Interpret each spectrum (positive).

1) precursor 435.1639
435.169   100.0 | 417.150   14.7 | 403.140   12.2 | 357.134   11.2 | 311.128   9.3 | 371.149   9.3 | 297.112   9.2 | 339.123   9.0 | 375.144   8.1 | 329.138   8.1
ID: Likely metal adduct ion. (p = 0.58). Observed at 348 s.

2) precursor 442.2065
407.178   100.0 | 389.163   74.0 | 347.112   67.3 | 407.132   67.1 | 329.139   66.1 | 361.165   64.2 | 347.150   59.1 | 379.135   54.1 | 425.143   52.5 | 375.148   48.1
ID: The ion is C21H32NO9+. A better scan would help confirm this. Observed at 332 s.

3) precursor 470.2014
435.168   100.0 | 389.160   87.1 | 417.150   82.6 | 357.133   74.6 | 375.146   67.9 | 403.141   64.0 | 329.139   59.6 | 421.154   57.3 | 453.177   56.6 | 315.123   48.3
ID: C22H32NO10+; most likely C22H28O10 as [M+NH4]+. No structure assigned. (p = 0.96). Observed at 334 s.
Peak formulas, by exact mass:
329.139 C19H21O5+
357.133 C20H21O6+
389.160 C21H25O7+

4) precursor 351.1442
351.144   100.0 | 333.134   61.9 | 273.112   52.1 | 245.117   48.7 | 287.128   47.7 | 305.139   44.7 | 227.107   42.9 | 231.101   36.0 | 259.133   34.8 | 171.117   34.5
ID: C18H23O7+; most likely C18H22O7 as [M+H]+. No structure assigned. (p = 0.89). Observed at 330 s.
Peak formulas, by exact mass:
171.117 C13H15+
227.107 C15H15O2+
231.101 C14H15O3+
245.117 C15H17O3+
259.133 C16H19O3+
273.112 C16H17O4+
287.128 C17H19O4+
305.139 C17H21O5+
333.134 C18H21O6+
351.144 C18H23O7+ (precursor)

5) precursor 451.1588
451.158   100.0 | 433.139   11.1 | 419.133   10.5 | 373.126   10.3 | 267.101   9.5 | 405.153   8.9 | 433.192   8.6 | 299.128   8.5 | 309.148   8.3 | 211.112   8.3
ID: Likely metal adduct ion. (p = 0.66). Observed at 334 s.

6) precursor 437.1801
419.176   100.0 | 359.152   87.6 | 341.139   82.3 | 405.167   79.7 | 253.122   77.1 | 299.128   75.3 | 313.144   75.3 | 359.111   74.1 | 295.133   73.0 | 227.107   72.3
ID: C22H29O9+; most likely C22H28O9 as [M+H]+. No structure assigned. (p = 0.91). Observed at 329 s.
Peak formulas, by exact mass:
227.107 C15H15O2+
253.122 C17H17O2+
295.133 C19H19O3+
299.128 C18H19O4+
313.144 C19H21O4+
341.139 C20H21O5+

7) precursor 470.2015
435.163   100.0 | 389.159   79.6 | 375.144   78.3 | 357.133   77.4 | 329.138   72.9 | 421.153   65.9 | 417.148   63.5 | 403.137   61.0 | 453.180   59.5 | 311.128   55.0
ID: C22H32NO10+; most likely C22H28O10 as [M+NH4]+. No structure assigned. (p = 0.96). Observed at 352 s.
Peak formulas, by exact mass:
311.128 C19H19O4+
329.138 C19H21O5+
357.133 C20H21O6+
375.144 C20H23O7+
389.159 C21H25O7+

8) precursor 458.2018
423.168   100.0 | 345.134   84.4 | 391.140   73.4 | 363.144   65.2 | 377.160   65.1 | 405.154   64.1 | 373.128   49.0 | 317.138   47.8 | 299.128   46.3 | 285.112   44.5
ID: C21H32NO10+; most likely C21H28O10 as [M+NH4]+. No structure assigned. (p = 0.95). Observed at 339 s.
Peak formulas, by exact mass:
299.128 C18H19O4+
317.138 C18H21O5+
345.134 C19H21O6+
363.144 C19H23O7+
373.128 C20H21O7+
377.160 C20H25O7+
391.140 C20H23O8+
405.154 C21H25O8+

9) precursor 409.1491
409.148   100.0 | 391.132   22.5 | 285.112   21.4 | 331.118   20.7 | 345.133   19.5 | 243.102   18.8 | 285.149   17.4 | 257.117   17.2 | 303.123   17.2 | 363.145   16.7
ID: C20H25O9+; most likely C20H24O9 as [M+H]+. No structure assigned. (p = 0.88). Observed at 330 s.
Peak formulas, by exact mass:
243.102 C15H15O3+
257.117 C16H17O3+
285.112 C17H17O4+
285.149 C18H21O3+
303.123 C17H19O5+
331.118 C18H19O6+
345.133 C19H21O6+
409.148 C20H25O9+ (precursor)

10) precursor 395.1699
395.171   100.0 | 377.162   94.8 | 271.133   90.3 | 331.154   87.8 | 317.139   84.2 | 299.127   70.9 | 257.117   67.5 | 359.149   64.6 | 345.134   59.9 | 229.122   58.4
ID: C20H27O8+; most likely C20H26O8 as [M+H]+. No structure assigned. (p = 0.94). Observed at 347 s.
Peak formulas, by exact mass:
229.122 C15H17O2+
257.117 C16H17O3+
271.133 C17H19O3+
299.127 C18H19O4+
317.139 C18H21O5+
331.154 C19H23O5+
345.134 C19H21O6+
359.149 C20H23O6+
395.171 C20H27O8+ (precursor)

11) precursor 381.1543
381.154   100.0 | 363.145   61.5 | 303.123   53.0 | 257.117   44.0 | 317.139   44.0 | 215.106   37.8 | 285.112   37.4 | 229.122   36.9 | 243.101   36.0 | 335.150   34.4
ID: C19H25O8+; most likely C19H24O8 as [M+H]+. No structure assigned. (p = 0.93). Observed at 331 s.
Peak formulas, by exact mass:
215.106 C14H15O2+
229.122 C15H17O2+
243.101 C15H15O3+
257.117 C16H17O3+
285.112 C17H17O4+
303.123 C17H19O5+
317.139 C18H21O5+
335.150 C18H23O6+
381.154 C19H25O8+ (precursor)

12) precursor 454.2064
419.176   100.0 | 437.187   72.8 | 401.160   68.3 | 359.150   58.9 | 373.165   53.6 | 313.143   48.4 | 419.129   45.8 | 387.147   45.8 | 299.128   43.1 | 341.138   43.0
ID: The ion is C22H32NO9+. A better scan would help confirm this. Observed at 353 s.

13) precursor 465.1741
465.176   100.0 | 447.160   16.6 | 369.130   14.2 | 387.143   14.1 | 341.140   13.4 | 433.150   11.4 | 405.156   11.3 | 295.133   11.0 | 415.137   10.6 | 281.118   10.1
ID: C23H29O10+; most likely C23H28O10 as [M+H]+. No structure assigned. A better scan would help confirm this. (p = 0.73). Observed at 351 s.
Peak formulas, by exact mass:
281.118 C18H17O3+
295.133 C19H19O3+
387.143 C21H23O7+
405.156 C21H25O8+
433.150 C22H25O9+
465.176 C23H29O10+ (precursor)

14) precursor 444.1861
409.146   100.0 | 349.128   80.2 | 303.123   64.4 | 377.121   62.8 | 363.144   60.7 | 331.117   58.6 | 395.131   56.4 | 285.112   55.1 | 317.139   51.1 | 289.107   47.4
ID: C20H30NO10+; most likely C20H26O10 as [M+NH4]+. No structure assigned. (p = 0.95). Observed at 345 s.
Peak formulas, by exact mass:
285.112 C17H17O4+
303.123 C17H19O5+
317.139 C18H21O5+
331.117 C18H19O6+
349.128 C18H21O7+
363.144 C19H23O7+

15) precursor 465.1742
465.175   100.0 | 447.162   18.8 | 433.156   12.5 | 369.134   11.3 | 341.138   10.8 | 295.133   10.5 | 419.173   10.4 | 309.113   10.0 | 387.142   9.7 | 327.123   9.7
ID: Likely metal adduct ion. (p = 0.57). Observed at 345 s.

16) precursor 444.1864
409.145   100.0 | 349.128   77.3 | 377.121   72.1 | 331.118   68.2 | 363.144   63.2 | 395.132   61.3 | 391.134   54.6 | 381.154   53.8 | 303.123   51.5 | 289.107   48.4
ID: C20H30NO10+; most likely C20H26O10 as [M+NH4]+. No structure assigned. (p = 0.95). Observed at 338 s.
Peak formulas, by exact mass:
303.123 C17H19O5+
331.118 C18H19O6+
349.128 C18H21O7+
363.144 C19H23O7+
381.154 C19H25O8+

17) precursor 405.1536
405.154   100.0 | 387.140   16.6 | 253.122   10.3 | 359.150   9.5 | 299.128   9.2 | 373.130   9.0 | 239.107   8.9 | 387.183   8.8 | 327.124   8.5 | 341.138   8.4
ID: Reads as calcium adduct ion (CaC15H29N2O8+). (p = 0.69). Observed at 341 s.

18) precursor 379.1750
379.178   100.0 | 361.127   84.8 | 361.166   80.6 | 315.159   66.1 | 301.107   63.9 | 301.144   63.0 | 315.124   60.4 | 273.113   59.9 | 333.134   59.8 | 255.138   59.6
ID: C20H27O7+; most likely C20H26O7 as [M+H]+. No structure assigned. (p = 0.94). Observed at 331 s.
Peak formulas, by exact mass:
255.138 C17H19O2+
273.113 C16H17O4+
301.107 C17H17O5+
301.144 C18H21O4+
315.124 C18H19O5+
315.159 C19H23O4+
333.134 C18H21O6+
379.178 C20H27O7+ (precursor)

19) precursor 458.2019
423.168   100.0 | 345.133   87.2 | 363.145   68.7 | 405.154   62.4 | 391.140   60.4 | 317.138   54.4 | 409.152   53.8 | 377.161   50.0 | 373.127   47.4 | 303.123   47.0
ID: C21H32NO10+; most likely C21H28O10 as [M+NH4]+. No structure assigned. (p = 0.94). Observed at 345 s.
Peak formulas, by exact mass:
317.138 C18H21O5+
345.133 C19H21O6+
373.127 C20H21O7+
391.140 C20H23O8+
405.154 C21H25O8+

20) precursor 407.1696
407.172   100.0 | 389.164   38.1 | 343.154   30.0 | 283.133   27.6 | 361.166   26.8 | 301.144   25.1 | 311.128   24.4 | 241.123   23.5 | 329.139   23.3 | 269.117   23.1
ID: C21H27O8+; most likely C21H26O8 as [M+H]+. No structure assigned. (p = 0.85). Observed at 334 s.
Peak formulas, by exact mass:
241.123 C16H17O2+
269.117 C17H17O3+
283.133 C18H19O3+
301.144 C18H21O4+
311.128 C19H19O4+
329.139 C19H21O5+
343.154 C20H23O5+
407.172 C21H27O8+ (precursor)

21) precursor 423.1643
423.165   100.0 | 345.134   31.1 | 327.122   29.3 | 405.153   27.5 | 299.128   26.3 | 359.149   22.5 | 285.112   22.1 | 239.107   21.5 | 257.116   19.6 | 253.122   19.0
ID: C21H27O9+; most likely C21H26O9 as [M+H]+. No structure assigned. (p = 0.89). Observed at 335 s.
Peak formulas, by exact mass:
239.107 C16H15O2+
253.122 C17H17O2+
257.116 C16H17O3+
285.112 C17H17O4+
299.128 C18H19O4+
327.122 C19H19O5+
345.134 C19H21O6+
359.149 C20H23O6+
405.153 C21H25O8+
423.165 C21H27O9+ (precursor)

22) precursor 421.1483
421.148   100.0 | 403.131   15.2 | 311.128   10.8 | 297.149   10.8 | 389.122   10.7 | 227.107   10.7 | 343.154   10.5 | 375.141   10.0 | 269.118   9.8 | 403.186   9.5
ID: Ion formula probably C21H25O9+. Possibly formed in the source. (p = 0.87). Observed at 330 s.
Peak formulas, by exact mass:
227.107 C15H15O2+
269.118 C17H17O3+
297.149 C19H21O3+
311.128 C19H19O4+
343.154 C20H23O5+
389.122 C20H21O8+
421.148 C21H25O9+ (precursor)

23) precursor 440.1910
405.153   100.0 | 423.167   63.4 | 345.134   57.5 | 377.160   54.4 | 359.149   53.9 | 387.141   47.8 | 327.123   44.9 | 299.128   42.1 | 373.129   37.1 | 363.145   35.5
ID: The ion is C21H30NO9+. (p = 1.00). Observed at 334 s.
Peak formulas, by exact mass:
299.128 C18H19O4+
327.123 C19H19O5+
345.134 C19H21O6+
359.149 C20H23O6+
363.145 C19H23O7+
373.129 C20H21O7+
377.160 C20H25O7+

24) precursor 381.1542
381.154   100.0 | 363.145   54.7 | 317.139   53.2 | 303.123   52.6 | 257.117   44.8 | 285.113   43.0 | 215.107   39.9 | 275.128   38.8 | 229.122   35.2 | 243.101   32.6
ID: C19H25O8+; most likely C19H24O8 as [M+H]+. No structure assigned. (p = 0.93). Observed at 343 s.
Peak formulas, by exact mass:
215.107 C14H15O2+
229.122 C15H17O2+
243.101 C15H15O3+
257.117 C16H17O3+
275.128 C16H19O4+
285.113 C17H17O4+
303.123 C17H19O5+
317.139 C18H21O5+
381.154 C19H25O8+ (precursor)

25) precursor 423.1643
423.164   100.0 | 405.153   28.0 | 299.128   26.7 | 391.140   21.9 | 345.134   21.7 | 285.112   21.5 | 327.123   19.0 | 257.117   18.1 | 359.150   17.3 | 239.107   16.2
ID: C21H27O9+; most likely C21H26O9 as [M+H]+. No structure assigned. (p = 0.88). Observed at 347 s.
Peak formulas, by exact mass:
239.107 C16H15O2+
257.117 C16H17O3+
285.112 C17H17O4+
299.128 C18H19O4+
327.123 C19H19O5+
345.134 C19H21O6+
359.150 C20H23O6+
423.164 C21H27O9+ (precursor)

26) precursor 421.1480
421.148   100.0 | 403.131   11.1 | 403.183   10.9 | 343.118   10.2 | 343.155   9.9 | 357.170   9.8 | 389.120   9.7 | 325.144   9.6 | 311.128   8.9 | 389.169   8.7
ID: The ion is C21H25O9+. Possibly formed in the source. (p = 0.91). Observed at 338 s.
Peak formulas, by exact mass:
311.128 C19H19O4+
325.144 C20H21O4+
343.118 C19H19O6+
343.155 C20H23O5+
421.148 C21H25O9+ (precursor)

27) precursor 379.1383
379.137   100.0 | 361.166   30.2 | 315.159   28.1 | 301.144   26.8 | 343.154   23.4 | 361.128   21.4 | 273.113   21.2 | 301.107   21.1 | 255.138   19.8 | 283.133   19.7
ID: Ion formula probably C19H23O8+. (p = 0.81). Observed at 345 s.
Peak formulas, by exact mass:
255.138 C17H19O2+
273.113 C16H17O4+
283.133 C18H19O3+
301.107 C17H17O5+
301.144 C18H21O4+
361.128 C19H21O7+
379.137 C19H23O8+ (precursor)

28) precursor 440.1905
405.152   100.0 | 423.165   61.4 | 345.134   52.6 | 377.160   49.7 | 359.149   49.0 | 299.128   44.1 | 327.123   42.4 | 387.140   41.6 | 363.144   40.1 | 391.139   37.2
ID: The ion is C21H30NO9+. (p = 0.99). Observed at 350 s.
Peak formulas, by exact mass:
299.128 C18H19O4+
327.123 C19H19O5+
345.134 C19H21O6+
359.149 C20H23O6+
363.144 C19H23O7+
377.160 C20H25O7+
391.139 C20H23O8+
423.165 C21H27O9+

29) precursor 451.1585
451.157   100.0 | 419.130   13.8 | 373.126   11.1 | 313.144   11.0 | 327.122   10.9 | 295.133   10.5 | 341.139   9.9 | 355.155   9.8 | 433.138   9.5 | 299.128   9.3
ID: Ion formula probably C22H27O10+. A better scan would help confirm this. (p = 0.70). Observed at 340 s.
Peak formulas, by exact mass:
295.133 C19H19O3+
299.128 C18H19O4+
313.144 C19H21O4+
327.122 C19H19O5+
341.139 C20H21O5+
451.157 C22H27O10+ (precursor)

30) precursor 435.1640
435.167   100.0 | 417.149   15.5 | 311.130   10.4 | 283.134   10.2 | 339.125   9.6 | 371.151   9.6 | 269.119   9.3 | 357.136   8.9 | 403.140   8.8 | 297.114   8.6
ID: Likely metal adduct ion. (p = 0.55). Observed at 356 s.

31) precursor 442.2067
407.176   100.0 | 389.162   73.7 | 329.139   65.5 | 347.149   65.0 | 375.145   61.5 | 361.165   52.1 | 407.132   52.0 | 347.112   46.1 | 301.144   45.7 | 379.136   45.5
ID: C21H32NO9+; most likely C21H28O9 as [M+NH4]+. No structure assigned. A better scan would help confirm this. (p = 0.93). Observed at 352 s.
Peak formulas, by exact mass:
301.144 C18H21O4+
329.139 C19H21O5+
347.112 C18H19O7+
347.149 C19H23O6+
361.165 C20H25O6+
375.145 C20H23O7+

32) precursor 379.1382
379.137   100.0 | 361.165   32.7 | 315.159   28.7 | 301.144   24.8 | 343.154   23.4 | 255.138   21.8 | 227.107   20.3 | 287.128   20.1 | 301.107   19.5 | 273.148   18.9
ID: Ion formula probably C19H23O8+. (p = 0.81). Observed at 351 s.
Peak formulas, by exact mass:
227.107 C15H15O2+
255.138 C17H19O2+
273.148 C17H21O3+
287.128 C17H19O4+
301.107 C17H17O5+
301.144 C18H21O4+
379.137 C19H23O8+ (precursor)

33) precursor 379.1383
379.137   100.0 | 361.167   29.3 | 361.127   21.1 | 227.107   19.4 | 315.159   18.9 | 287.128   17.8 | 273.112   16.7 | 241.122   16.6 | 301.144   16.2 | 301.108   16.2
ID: Ion formula probably C19H23O8+. (p = 0.81). Observed at 333 s.
Peak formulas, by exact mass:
227.107 C15H15O2+
241.122 C16H17O2+
273.112 C16H17O4+
287.128 C17H19O4+
301.108 C17H17O5+
301.144 C18H21O4+
361.127 C19H21O7+
379.137 C19H23O8+ (precursor)

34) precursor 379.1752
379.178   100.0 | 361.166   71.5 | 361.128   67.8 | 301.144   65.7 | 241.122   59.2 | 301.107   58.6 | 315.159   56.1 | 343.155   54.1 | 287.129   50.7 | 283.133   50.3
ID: C20H27O7+; most likely C20H26O7 as [M+H]+. No structure assigned. (p = 0.94). Observed at 340 s.
Peak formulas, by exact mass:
241.122 C16H17O2+
283.133 C18H19O3+
287.129 C17H19O4+
301.107 C17H17O5+
301.144 C18H21O4+
315.159 C19H23O4+
343.155 C20H23O5+
379.178 C20H27O7+ (precursor)

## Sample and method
Source given for the study: environmental samples
Instrument: Q Exactive
Extract: solid phase extraction (PPL), methanol
Material: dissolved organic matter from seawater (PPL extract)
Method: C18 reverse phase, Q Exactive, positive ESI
Study: Lab ETNP 2017 and 2018
